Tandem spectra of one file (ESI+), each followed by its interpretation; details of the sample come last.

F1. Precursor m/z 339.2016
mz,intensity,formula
133.086,100,C6H13O3+
89.060,90,C4H9O2+
99.081,52,C6H11O+
81.070,49,C6H9+
171.102,32,C9H15O3+
87.044,21,C4H7O2+
143.107,16,C8H15O2+
151.097,16,C6H15O4+
113.096,14,C7H13O+
91.039,13,C3H7O3+
339.206,12,
117.054,11,C5H9O3+
79.055,9,C6H7+
321.194,7,
159.102,6,C8H15O3+
180.138,5,
83.086,5,C6H11+
275.129,4,
85.065,3,
110.060,3,
C15H31O8+; most likely C15H30O8 as [M+H]+. No structure assigned. Estimated probability 0.84. Eluted at 5.3 min.

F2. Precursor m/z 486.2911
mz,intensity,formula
99.044,100,C5H7O2+
89.060,16,C4H9O2+
133.086,12,C6H13O3+
100.076,8,
210.149,8,C12H20NO2+
117.054,4,C5H9O3+
Tentatively C=CC(=O)OCCOCCOCCOCCOCCOCCOCCOCCOCCO (C21H40O11, [M+NH4]+). Class: Carboxylic acids and derivatives. Estimated probability 0.64. Eluted at 5.4 min.
Ranked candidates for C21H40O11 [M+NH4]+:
  64% C=CC(=O)OCCOCCOCCOCCOCCOCCOCCOCCOCCO
  6% COC=C(C)C(=O)OCCOCCOCCOCCOCCOCCOCCOCCO
  30% not listed

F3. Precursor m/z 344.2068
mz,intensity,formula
309.170,100,C17H25O5+ loss of H2O + NH3
291.159,77,C17H23O4+ loss of 2 H2O + NH3
83.049,58,C5H7O+
269.139,37,C14H21O5+ loss of C3H9NO
235.097,26,
251.128,25,C14H19O4+ loss of C3H11NO2
273.149,22,C17H21O3+ loss of H9NO3
137.060,20,C8H9O2+
217.086,17,
189.091,16,C12H13O2+
233.117,15,C14H17O3+
195.102,15,C11H15O3+
253.107,15,
99.044,13,C5H7O2+
175.076,12,C11H11O2+
207.101,11,
245.154,11,C16H21O2+ loss of CH9NO4
205.123,9,
271.118,7,C13H19O6+ loss of C4H11N
145.101,7,C11H13+
263.165,6,C16H23O3+ loss of CH7NO3
193.086,6,
C17H30NO6+; most likely C17H26O6 as [M+NH4]+. No structure assigned. Estimated probability 0.90. Eluted at 5.4 min.

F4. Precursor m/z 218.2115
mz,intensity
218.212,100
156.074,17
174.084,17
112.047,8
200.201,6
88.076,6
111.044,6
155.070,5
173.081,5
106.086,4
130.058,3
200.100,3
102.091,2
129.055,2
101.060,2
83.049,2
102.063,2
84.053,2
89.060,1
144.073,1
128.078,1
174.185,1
Tentative composition C12H28NO2+. Eluted at 5.5 min.

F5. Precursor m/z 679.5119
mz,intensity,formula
679.512,100,C36H67N6O6+ (precursor)
210.149,38,C12H20NO2+
209.165,34,C12H21N2O+
100.112,34,C6H14N+
661.502,16,C36H65N6O5+ loss of H2O
182.154,13,C11H20NO+
336.228,8,C18H30N3O3+
226.192,7,C12H24N3O+
326.280,7,C18H36N3O2+
128.071,5,C6H10NO2+
452.360,5,C24H46N5O3+
435.333,5,C24H43N4O3+
139.087,4,C7H11N2O+
228.160,4,C12H22NO3+
111.044,3,C6H7O2+
227.175,3,C12H23N2O2+
83.086,3,C6H11+
127.087,2,C6H11N2O+
309.254,2,C18H33N2O2+
436.317,2,C24H42N3O4+
140.071,2,C7H10NO2+
337.212,2,
[M+H]+ of C36H66N6O6; a weak lead is O=C1CCCCC(=O)NCCCCCCNC(=O)CCCCC(=O)NCCCCCCNC(=O)CCCCC(=O)NCCCCCCN1 or something close to it. Class: Lactams. Estimated probability 0.51. Eluted at 5.5 min.
Ranked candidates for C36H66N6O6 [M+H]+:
  35% O=C1CCCCC(=O)NCCCCCCNC(=O)CCCCC(=O)NCCCCCCNC(=O)CCCCC(=O)NCCCCCCN1
  65% not listed

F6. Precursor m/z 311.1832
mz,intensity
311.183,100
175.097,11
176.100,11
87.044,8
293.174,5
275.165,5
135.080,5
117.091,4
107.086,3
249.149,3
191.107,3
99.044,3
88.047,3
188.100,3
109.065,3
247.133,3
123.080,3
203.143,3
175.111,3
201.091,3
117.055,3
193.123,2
Fragments with one fitting formula: 117.055 C5H9O3+, 109.065 C7H9O+, 107.086 C8H11+, 99.044 C5H7O2+, 87.044 C4H7O2+. Eluted at 5.5 min.

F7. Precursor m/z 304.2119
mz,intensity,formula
191.107,100,C12H15O2+
241.144,98,C13H21O4+ loss of C2H9NO
251.154,73,
209.118,60,C12H17O3+ loss of C3H13NO2
286.238,36,
269.167,34,
149.097,33,C10H13O+
163.112,32,C11H15O+
195.138,27,C12H19O2+
223.133,27,C13H19O3+ loss of C2H11NO2
169.086,26,
129.091,24,C7H13O2+
116.071,20,C5H10NO2+
205.151,15,
179.129,15,C8H19O4+
88.076,14,C4H10NO+
121.102,14,C9H13+
249.150,14,
195.103,13,
146.118,13,C7H16NO2+
145.102,12,C11H13+
269.139,12,
Tentative composition C15H30NO5+. Another ion of the same compound would help confirm this. Estimated probability 0.60. Eluted at 5.5 min.

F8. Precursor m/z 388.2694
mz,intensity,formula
388.270,100,C20H38NO6+ (precursor)
325.201,67,C18H29O5+ loss of C2H9NO
307.190,64,C18H27O4+ loss of C2H11NO2
267.159,56,
251.128,39,
221.154,35,
289.180,34,C18H25O3+ loss of C2H13NO3
249.149,25,
233.117,23,
343.212,23,C18H31O6+ loss of C2H7N
285.170,22,C15H25O5+
205.123,20,C13H17O2+
241.144,20,C13H21O4+
261.185,15,C17H25O2+
263.164,13,
203.143,13,C14H19O+
179.107,12,C11H15O2+
195.138,12,C12H19O2+
271.170,11,C18H23O2+
231.138,11,
243.175,11,C17H23O+
281.175,11,
Tentative composition C20H38NO6+. Estimated probability 0.52. Eluted at 5.5 min.

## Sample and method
Source given for the study: environmental samples
Acquired on: Q Exactive
Study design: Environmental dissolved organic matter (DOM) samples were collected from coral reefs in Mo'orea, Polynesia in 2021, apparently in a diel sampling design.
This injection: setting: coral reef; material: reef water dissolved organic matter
Dataset: Moorea2021 Diel PearlJam Recharge
